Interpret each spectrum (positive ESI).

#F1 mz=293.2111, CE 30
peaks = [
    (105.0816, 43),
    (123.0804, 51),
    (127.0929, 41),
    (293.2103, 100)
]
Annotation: Ion formula probably C18H29O3+. A better scan would help confirm this. The spectrum may be mixed. tR 1.5 min.

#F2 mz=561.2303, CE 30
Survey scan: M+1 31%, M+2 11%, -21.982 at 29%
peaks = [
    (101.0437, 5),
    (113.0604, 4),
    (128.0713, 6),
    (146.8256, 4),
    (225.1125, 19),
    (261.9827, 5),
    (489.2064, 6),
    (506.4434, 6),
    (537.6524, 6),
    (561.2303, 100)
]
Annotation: Ion formula probably C27H38NaO11+. This ion alone may not settle the call. tR 1.5 min.

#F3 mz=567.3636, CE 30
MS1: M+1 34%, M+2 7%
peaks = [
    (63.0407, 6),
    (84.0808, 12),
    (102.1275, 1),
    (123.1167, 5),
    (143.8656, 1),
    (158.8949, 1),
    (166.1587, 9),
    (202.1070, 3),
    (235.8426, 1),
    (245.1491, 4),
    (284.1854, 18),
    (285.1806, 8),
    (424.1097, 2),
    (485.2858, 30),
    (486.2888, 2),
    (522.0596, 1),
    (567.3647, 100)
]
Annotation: Ion formula probably C30H51N2O8+. A better scan would help confirm this. Estimated probability 0.73. tR 1.5 min.
Assigned peaks: 567.3647 precursor; 485.2858 C24H41N2O8+; 285.1806 C14H25N2O4+; 284.1854 C15H26NO4+; 245.1491 C11H21N2O4+; 202.1070 C9H16NO4+; 166.1587 C11H20N+; 123.1167 C9H15+; 102.1275 C6H16N+; 84.0808 C5H10N+

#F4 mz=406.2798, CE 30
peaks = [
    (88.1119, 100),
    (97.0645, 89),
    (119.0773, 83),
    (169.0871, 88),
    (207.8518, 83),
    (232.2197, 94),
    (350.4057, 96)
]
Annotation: Ion formula probably C20H40NO7+. A better scan would help confirm this. The spectrum may be mixed. tR 1.5 min.

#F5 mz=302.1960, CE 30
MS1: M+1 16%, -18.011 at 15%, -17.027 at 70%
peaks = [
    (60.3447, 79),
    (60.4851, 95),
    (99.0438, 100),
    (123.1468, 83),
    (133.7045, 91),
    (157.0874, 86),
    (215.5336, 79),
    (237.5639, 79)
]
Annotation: Ion formula probably C15H28NO5+. Some main peaks are unassigned, so the spectrum may be mixed. tR 1.5 min.

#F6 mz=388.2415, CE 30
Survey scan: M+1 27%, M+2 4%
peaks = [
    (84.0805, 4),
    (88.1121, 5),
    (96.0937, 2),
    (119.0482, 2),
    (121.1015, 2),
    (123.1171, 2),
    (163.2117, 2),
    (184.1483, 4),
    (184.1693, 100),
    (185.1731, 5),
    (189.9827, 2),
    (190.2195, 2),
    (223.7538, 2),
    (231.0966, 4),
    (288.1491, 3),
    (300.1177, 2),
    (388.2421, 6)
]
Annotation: By mass alone: 88.1121 C5H14N+. Tentative formulas, best first: C22H34N3OS+ (41% of fragment height). tR 1.5 min.

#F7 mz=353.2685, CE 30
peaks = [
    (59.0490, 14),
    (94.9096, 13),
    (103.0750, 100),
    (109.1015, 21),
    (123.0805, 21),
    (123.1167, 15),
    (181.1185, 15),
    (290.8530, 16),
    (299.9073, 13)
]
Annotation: Ion formula probably C21H37O4+. Estimated probability 0.59. The spectrum may be mixed. tR 1.5 min.
Chance of each structure for C21H36O4 [M+H]+: COCCOCCOCCOc1ccc(C(C)(C)CC(C)(C)C)cc1: 0.25; other: 0.75
Assigned peaks: 123.1167 C9H15+; 123.0805 C8H11O+; 109.1015 C8H13+; 103.0750 C5H11O2+; 59.0490 C3H7O+

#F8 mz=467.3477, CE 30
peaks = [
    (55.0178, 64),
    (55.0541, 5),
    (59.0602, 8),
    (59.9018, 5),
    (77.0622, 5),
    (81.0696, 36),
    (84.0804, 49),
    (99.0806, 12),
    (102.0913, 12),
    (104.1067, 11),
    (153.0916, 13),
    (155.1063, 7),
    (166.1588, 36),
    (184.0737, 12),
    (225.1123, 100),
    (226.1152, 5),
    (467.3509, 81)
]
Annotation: Tentative formulas, best first: C26H47N2O5+ (80% of fragment height). Under C26H47N2O5+: fragment formulas: 225.1123 C12H17O4+, 166.1588 C11H20N+, 155.1063 C9H15O2+, 153.0916 C9H13O2+, 104.1067 C5H14NO+, 102.0913 C5H12NO+, 99.0806 C6H11O+, 84.0804 C5H10N+, 81.0696 C6H9+, 59.0602 C2H7N2+, 55.0541 C4H7+, 55.0178 C3H3O+. The spectrum may be mixed. tR 1.5 min.

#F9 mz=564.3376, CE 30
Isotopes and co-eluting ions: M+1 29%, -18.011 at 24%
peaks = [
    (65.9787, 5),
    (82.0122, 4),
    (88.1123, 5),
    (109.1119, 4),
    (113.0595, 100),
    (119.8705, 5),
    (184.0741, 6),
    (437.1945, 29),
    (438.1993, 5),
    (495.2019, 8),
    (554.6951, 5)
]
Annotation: Ion formula probably C27H50NO11+. A better scan would help confirm this. Estimated probability 0.88. tR 1.5 min.
Assigned peaks: 113.0595 C6H9O2+; 88.1123 C5H14N+

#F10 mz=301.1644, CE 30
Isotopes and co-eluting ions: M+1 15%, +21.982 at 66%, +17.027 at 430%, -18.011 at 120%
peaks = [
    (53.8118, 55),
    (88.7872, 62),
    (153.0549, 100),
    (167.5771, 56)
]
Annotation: Ion formula probably C15H25O6+. A better scan would help confirm this. Some main peaks are unassigned, so the spectrum may be mixed. tR 1.5 min.

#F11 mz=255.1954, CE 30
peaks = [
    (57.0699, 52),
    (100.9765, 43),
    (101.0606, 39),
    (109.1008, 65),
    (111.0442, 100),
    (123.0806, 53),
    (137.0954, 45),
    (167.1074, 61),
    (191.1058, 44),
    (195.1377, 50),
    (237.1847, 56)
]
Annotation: C15H27O3+; most likely C15H26O3 as [M+H]+. No structure assigned. Estimated probability 0.70. The spectrum may be mixed. tR 1.5 min.
Assigned peaks: 237.1847 C15H25O2+; 195.1377 C12H19O2+; 137.0954 C9H13O+; 123.0806 C8H11O+; 111.0442 C6H7O2+; 109.1008 C8H13+; 57.0699 C4H9+

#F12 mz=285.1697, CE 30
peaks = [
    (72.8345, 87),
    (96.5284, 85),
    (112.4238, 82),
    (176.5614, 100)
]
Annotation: The ion is C15H25O5+. A better scan would help confirm this. Some main peaks are unassigned, so the spectrum may be mixed. The spectrum may be mixed. tR 1.5 min.

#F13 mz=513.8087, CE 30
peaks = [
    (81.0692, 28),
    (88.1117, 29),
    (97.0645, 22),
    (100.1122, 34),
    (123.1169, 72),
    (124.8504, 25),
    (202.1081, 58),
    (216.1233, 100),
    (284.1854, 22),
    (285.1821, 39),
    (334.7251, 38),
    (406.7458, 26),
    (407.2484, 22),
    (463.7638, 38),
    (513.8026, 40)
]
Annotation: By mass alone: 123.1169 C9H15+, 100.1122 C6H14N+, 97.0645 C6H9O+, 88.1117 C5H14N+. The spectrum may be mixed. tR 1.5 min.

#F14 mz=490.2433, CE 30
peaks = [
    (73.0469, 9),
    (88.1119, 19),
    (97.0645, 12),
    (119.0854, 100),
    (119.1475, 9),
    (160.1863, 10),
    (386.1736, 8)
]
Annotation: Tentative formulas, best first: C26H36NO8+ (69% of fragment height). Under C26H36NO8+: assigned ions: 386.1736 C25H24NO3+, 119.0854 C9H11+, 97.0645 C6H9O+. The spectrum may be mixed. tR 1.5 min.

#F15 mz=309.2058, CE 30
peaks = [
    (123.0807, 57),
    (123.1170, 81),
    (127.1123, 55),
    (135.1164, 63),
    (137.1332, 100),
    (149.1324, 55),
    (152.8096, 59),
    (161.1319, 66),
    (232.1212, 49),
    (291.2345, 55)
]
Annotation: Ion formula probably C18H29O4+. Estimated probability 0.65. The spectrum may be mixed. tR 1.5 min.
Chance of each structure for C18H28O4 [M+H]+: 2-(3,7,11-trimethyldodeca-2,6,10-trienyl)propanedioic acid, CC(C)=CCCC(C)=CCCC(C)=CCC(C(=O)O)C(=O)O: 0.09; CC(C)=CCCC(C)=CCCC(C)=CCOC(=O)CC(=O)O: 0.05; other: 0.86
Assigned peaks: 161.1319 C12H17+; 149.1324 C11H17+; 137.1332 C10H17+; 135.1164 C10H15+; 127.1123 C8H15O+; 123.1170 C9H15+; 123.0807 C8H11O+

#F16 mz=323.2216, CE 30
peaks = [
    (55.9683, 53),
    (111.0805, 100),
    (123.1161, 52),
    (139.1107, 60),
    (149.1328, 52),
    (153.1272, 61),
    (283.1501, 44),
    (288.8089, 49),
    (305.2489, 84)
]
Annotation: The ion is C19H31O4+. A better scan would help confirm this. Estimated probability 0.97. The spectrum may be mixed. tR 1.5 min.
Assigned peaks: 153.1272 C10H17O+; 149.1328 C11H17+; 139.1107 C9H15O+; 123.1161 C9H15+; 111.0805 C7H11O+

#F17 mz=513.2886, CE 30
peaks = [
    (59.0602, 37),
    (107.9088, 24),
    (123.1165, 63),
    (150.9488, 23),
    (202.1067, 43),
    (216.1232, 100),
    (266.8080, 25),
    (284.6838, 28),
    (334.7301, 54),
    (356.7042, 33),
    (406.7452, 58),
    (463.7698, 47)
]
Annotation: Ion formula probably C26H42NO9+. The selected precursor is its M+1 isotope peak. The spectrum may be mixed. tR 1.5 min.

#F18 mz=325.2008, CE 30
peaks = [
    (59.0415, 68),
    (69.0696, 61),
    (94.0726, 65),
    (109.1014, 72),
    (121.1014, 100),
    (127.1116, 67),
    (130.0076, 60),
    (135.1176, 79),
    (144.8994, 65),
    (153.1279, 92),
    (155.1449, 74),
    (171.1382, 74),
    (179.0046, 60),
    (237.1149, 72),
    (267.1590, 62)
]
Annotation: Ion formula probably C18H29O5+. A better scan would help confirm this. The spectrum may be mixed. tR 1.5 min.

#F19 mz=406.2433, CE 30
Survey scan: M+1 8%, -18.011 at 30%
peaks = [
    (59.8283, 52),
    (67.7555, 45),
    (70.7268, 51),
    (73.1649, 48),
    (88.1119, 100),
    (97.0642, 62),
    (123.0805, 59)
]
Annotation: Ion formula probably C19H36NO8+. A better scan would help confirm this. Estimated probability 0.83. tR 1.5 min.
Assigned peaks: 123.0805 C8H11O+; 97.0642 C6H9O+; 88.1119 C5H14N+

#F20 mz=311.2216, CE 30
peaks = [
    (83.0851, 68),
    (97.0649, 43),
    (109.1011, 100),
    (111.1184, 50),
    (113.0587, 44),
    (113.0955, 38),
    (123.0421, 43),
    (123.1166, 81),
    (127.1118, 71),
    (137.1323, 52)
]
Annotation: Ion formula probably C18H31O4+. Estimated probability 0.77. The spectrum may be mixed. tR 1.5 min.
Assigned peaks: 137.1323 C10H17+; 127.1118 C8H15O+; 123.1166 C9H15+; 113.0955 C7H13O+; 113.0587 C6H9O2+; 109.1011 C8H13+; 97.0649 C6H9O+; 83.0851 C6H11+

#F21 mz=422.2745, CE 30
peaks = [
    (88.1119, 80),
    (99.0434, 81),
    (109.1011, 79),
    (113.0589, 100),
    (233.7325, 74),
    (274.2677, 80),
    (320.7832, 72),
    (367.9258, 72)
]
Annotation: Ion formula probably C20H40NO8+. This ion alone may not settle the call. Estimated probability 0.67. The spectrum may be mixed. tR 1.5 min.
Assigned peaks: 113.0589 C6H9O2+; 109.1011 C8H13+; 99.0434 C5H7O2+; 88.1119 C5H14N+

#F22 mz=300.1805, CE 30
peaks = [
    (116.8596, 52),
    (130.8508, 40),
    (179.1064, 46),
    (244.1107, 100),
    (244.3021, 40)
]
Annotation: Ion formula probably C15H26NO5+. A better scan would help confirm this. Some main peaks are unassigned, so the spectrum may be mixed. The spectrum may be mixed. tR 1.5 min.

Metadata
Source: Caenorhabditis elegans
Acquired on: Thermo Orbitrap ID-X Tribrid
Method: positive mode lipidomics, C18
Time: day 1 adult
Genotype: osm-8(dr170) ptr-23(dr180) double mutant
Medium: NGM plates with OP50, 51 mM NaCl
Material: whole worms (day 1 adults)
Run details: sample source: C.Elegans tissue
Project: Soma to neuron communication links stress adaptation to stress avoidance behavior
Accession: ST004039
